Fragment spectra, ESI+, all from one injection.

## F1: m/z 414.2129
strong (>30%): 96.0813 136.0618 190.0725 314.1247 [C14H20NO7+] 319.1548 [C18H23O5+] 329.1468 [C15H23NO7+•] 333.1703 [C19H25O5+] 379.1744 414.2130 [C20H32NO8+ (precursor)]
medium (5-30%): 301.1434 [C18H21O4+] 347.1488 [C19H23O6+] 351.1805 [C19H27O6+] 361.1636 365.1598 [C19H25O7+]
Result: Ion formula probably C20H32NO8+. A better scan would help confirm this. It comes off at 7.5 min.

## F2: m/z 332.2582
strong (>30%): 270.2065 332.2582 [C21H34NO2+ (precursor)]
medium (5-30%): 95.0861 [C7H11+] 107.0859 [C8H11+] 109.1015 [C8H13+] 199.1886 224.2010 [C14H26NO+]
weak (<5%): 93.0703 [C7H9+] 105.0702 [C8H9+] 113.0601 [C6H9O2+] 119.0858 [C9H11+] 121.1016 [C9H13+] 210.1494 [C12H20NO2+] 314.1793
Result: Ion formula probably C21H34NO2+. It comes off at 7.5 min.

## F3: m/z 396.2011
strong (>30%): 315.1590 [C19H23O4+] 333.1696 [C19H25O5+] 343.1537 361.1642 361.2020 379.1748 [C20H27O7+]
medium (5-30%): 255.1379 [C17H19O2+] 273.1489 [C17H21O3+] 283.1332 [C18H19O3+] 301.1437 [C18H21O4+] 315.1954 319.1541 [C18H23O5+] 343.1909 347.1485
Result: C20H30NO7+; most likely C20H26O7 as [M+NH4]+. No structure assigned. It comes off at 7.5 min.

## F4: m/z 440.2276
strong (>30%): 341.1747 [C21H25O4+] 359.1852 [C21H27O5+] 377.1960 [C21H29O6+] 387.1801 [C22H27O6+] 391.1756 [C21H27O7+] 405.1902 423.2054
medium (5-30%): 107.0858 [C8H11+] 145.1010 299.1644 [C19H23O3+] 313.1800 [C20H25O3+] 327.1593 [C20H23O4+] 345.1696 [C20H25O5+] 373.1646 [C21H25O6+]
Result: C22H34NO8+; most likely C22H30O8 as [M+NH4]+. No structure assigned. It comes off at 7.6 min.

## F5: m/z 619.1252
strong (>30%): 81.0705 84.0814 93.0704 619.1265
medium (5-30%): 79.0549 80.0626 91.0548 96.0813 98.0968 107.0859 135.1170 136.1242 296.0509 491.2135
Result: By mass alone: 135.1170 C10H15+, 107.0859 C8H11+, 98.0968 C6H12N+, 96.0813 C6H10N+, 93.0704 C7H9+, 91.0548 C7H7+, 84.0814 C5H10N+, 81.0705 C6H9+, 79.0549 C6H7+. Possible markers: 84.0814 (lysine or pipecolate immonium). It comes off at 7.6 min.

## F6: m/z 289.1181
strong (>30%): 271.1072 289.1178 [C15H17N2O4+ (precursor)]
medium (5-30%): 159.1168 [C12H15+] 229.1225 229.1585 243.1126 [C14H15N2O2+] 243.1380 261.1236 [C14H17N2O3+] 271.1693
weak (<5%): 119.0858 [C9H11+] 185.1325 [C14H17+] 187.1116 [C13H15O+] 243.1738 271.1341
Result: C15H17N2O4+; most likely C15H16N2O4 as [M+H]+. No structure assigned. It comes off at 7.6 min.

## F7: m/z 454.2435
strong (>30%): 95.0860 [C7H11+] 121.1014 [C9H13+] 355.1907 [C22H27O4+] 359.1851 [C21H27O5+] 373.2016 [C22H29O5+] 401.1954 419.2100
medium (5-30%): 107.0858 [C8H11+] 133.1009 [C10H13+] 159.1168 [C12H15+] 337.1799 [C22H25O3+] 341.1750 [C21H25O4+] 391.2180 437.1787
Result: C23H36NO8+; most likely C23H32O8 as [M+NH4]+. No structure assigned. It comes off at 7.6 min.

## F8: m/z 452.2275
strong (>30%): 357.1698 [C21H25O5+] 371.1834 389.1947 399.1751 399.2177 417.1882 435.2021 [C23H31O8+]
medium (5-30%): 107.0857 [C8H11+] 119.0855 [C9H11+] 159.1162 325.1804 [C21H25O3+] 353.1743 371.2268 403.1758 [C22H27O7+]
Result: C23H34NO8+; most likely C23H30O8 as [M+NH4]+. No structure assigned. It comes off at 7.6 min.

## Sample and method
Source given for the study: environmental samples
Mass spectrometer: Q Exactive
Preparation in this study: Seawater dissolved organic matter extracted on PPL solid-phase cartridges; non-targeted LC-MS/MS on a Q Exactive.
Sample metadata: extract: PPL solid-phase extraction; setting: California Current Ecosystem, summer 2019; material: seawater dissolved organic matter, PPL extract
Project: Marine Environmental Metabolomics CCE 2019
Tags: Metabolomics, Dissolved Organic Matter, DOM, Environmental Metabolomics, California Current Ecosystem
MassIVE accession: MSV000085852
